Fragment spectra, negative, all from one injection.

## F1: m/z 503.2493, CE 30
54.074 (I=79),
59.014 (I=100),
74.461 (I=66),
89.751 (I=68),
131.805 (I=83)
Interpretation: Tentative composition C24H39O11-. This ion alone may not settle the call. The spectrum may be mixed. tR 6.9 min.

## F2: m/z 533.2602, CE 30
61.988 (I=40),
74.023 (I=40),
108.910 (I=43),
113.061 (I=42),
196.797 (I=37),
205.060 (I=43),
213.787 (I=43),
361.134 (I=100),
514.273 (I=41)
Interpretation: Tentative composition C25H41O12-. This ion alone may not settle the call. Some main peaks are unassigned, so the spectrum may be mixed. The spectrum may be mixed. tR 6.9 min.

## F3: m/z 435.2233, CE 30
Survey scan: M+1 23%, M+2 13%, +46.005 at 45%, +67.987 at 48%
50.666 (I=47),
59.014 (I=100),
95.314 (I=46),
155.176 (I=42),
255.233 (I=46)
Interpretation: Tentative composition C20H35O10-. This scan alone may not settle the call. tR 6.9 min.
Peak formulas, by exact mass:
- m/z 255.233 C16H31O2- loss of C4H4O8
- m/z 59.014 C2H3O2-

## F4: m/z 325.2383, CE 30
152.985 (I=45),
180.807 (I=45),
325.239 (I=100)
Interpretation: Tentative composition C19H33O4-. This scan alone may not settle the call. The spectrum may be mixed. tR 6.9 min.

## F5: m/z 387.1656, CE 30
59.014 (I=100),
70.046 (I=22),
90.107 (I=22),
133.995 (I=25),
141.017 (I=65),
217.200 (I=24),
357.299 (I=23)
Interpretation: Tentative composition C18H27O9-. Some main peaks are unassigned, so the spectrum may be mixed. The spectrum may be mixed. tR 6.9 min.

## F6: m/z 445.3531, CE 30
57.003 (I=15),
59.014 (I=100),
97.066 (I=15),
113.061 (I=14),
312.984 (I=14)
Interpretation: Tentative composition C25H49O6-. This scan alone may not settle the call. The spectrum may be mixed. tR 6.9 min.
Peak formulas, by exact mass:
- m/z 113.061 C6H9O2-
- m/z 97.066 C6H9O-
- m/z 59.014 C2H3O2-

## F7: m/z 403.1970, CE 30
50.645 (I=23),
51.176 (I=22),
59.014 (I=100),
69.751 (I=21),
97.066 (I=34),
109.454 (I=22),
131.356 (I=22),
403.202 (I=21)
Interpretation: Ion formula C19H31O9-; adduct and structure open. This scan alone may not settle the call. The spectrum may be mixed. tR 6.9 min.
Peak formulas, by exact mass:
- m/z 403.202 C19H31O9- precursor
- m/z 97.066 C6H9O-
- m/z 59.014 C2H3O2-

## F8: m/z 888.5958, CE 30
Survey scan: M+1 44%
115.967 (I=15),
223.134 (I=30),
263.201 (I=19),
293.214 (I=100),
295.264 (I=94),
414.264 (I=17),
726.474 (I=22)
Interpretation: A weak lead: PC 38:3;O2, C46H86NO10P, [M+HCOO]-. tR 6.9 min.
Peak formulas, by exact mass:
- m/z 414.264 C25H36NO4-
- m/z 295.264 C19H35O2-
- m/z 293.214 C21H27N-•
- m/z 263.201 C17H27O2-
- m/z 223.134 C13H19O3-
- m/z 115.967 C3HO3P-•

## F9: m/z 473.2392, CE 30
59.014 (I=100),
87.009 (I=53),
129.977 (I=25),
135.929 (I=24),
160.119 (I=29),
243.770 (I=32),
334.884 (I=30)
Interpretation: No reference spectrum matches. No formula scored well. The spectrum may be mixed. tR 6.9 min.

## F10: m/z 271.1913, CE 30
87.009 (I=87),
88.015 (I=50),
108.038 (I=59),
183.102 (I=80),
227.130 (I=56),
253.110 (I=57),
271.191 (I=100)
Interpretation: Tentative composition C15H27O4-. The spectrum may be mixed. tR 6.9 min.
Peak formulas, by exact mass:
- m/z 271.191 C15H27O4- precursor
- m/z 227.130 C12H19O4- loss of C3H8
- m/z 183.102 C10H15O3- loss of C5H12O
- m/z 87.009 C3H3O3- loss of C12H24O

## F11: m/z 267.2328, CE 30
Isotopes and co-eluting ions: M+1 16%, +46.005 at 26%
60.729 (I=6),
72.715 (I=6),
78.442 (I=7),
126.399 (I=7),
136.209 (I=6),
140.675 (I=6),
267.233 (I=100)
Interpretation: Ion formula C17H31O2-; adduct and structure open. This scan alone may not settle the call. tR 6.9 min.

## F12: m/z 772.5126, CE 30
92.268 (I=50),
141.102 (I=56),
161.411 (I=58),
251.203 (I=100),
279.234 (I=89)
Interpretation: Tentative composition C41H75NO10P-. tR 6.9 min.

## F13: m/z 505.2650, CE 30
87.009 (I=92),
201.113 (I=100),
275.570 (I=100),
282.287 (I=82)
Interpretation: Tentative composition C24H41O11-. This ion alone may not settle the call. The spectrum may be mixed. tR 6.9 min.
Peak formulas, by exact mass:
- m/z 201.113 C10H17O4-
- m/z 87.009 C3H3O3-

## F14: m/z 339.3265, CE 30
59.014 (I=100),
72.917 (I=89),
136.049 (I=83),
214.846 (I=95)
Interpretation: Tentative composition C22H43O2-. The spectrum may be mixed. tR 6.9 min.

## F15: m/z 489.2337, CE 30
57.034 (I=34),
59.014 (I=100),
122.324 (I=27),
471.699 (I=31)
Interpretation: Tentative composition C23H37O11-. This ion alone may not settle the call. The spectrum may be mixed. tR 6.9 min.
Peak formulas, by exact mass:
- m/z 59.014 C2H3O2-
- m/z 57.034 C3H5O-

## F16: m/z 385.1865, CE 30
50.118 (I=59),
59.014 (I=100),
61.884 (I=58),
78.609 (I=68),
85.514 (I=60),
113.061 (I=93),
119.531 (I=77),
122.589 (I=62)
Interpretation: Tentative composition C19H29O8-. Some main peaks are unassigned, so the spectrum may be mixed. The spectrum may be mixed. tR 6.9 min.

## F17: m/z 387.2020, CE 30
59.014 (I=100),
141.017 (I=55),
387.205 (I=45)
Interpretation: Ion formula C19H31O8-; adduct and structure open. This scan alone may not settle the call. The spectrum may be mixed. tR 6.9 min.
Peak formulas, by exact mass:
- m/z 387.205 C19H31O8- precursor
- m/z 59.014 C2H3O2-

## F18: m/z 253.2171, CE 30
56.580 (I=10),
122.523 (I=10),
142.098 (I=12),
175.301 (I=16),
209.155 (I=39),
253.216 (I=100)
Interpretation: Ion formula C16H29O2-; adduct and structure open. This scan alone may not settle the call. The spectrum may be mixed. tR 6.9 min.

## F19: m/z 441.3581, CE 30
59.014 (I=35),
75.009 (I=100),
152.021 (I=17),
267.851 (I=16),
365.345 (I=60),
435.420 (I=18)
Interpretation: Tentative composition C26H49O5-. This scan alone may not settle the call. The spectrum may be mixed. tR 6.9 min.
Peak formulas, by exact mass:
- m/z 75.009 C2H3O3-
- m/z 59.014 C2H3O2-

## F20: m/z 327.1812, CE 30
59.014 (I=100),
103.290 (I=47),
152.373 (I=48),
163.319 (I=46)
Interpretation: Tentative composition C17H27O6-. This scan alone may not settle the call. The spectrum may be mixed. tR 6.9 min.

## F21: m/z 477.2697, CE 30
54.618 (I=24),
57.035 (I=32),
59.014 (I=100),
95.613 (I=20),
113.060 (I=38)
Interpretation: Tentative composition C23H41O10-. This ion alone may not settle the call. The spectrum may be mixed. tR 6.9 min.
Peak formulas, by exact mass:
- m/z 113.060 C6H9O2-
- m/z 59.014 C2H3O2-
- m/z 57.035 C3H5O-

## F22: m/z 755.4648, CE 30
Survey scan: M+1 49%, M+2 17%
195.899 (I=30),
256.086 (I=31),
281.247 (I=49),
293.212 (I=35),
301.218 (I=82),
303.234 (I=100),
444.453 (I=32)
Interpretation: Likely formula C44H69O8P ([M-H]-, ion C44H68O8P-). tR 6.9 min.

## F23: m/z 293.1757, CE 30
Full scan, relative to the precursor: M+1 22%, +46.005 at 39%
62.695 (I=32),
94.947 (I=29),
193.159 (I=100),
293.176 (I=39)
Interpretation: Ion formula C17H25O4-; adduct and structure open. This scan alone may not settle the call. tR 6.9 min.
Possible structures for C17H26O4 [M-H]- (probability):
- CC(C(=O)O)C(=O)OC1(C(C)C)C2CC3CC(C2)CC1C3 8%
- CC(C(=O)O)C(=O)OC1(C(C)C)CC2CC1C1CCCC21 4%
- not listed 88%
Peak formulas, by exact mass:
- m/z 293.176 C17H25O4- precursor
- m/z 193.159 C13H21O- loss of C4H4O3

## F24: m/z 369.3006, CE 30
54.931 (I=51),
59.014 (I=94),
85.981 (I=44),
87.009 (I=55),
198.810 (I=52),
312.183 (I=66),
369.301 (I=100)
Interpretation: Tentative composition C22H41O4-. The spectrum may be mixed. tR 6.9 min.

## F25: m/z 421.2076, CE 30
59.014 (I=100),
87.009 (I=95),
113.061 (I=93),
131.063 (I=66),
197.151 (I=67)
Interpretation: Tentative composition C19H33O10-. This scan alone may not settle the call. The spectrum may be mixed. tR 6.9 min.
Peak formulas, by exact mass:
- m/z 113.061 C6H9O2-
- m/z 87.009 C3H3O3-
- m/z 59.014 C2H3O2-

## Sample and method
Source: Caenorhabditis elegans
Mass spectrometer: Thermo Orbitrap ID-X Tribrid
Preparation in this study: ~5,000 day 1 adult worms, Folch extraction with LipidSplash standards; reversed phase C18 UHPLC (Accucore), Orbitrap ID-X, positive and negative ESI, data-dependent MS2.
This injection: genotype: osm-8(dr170) mutant; method: negative mode lipidomics, C18; time: day 1 adult; medium: NGM plates with OP50, 51 mM NaCl; material: whole worms (day 1 adults)
Project: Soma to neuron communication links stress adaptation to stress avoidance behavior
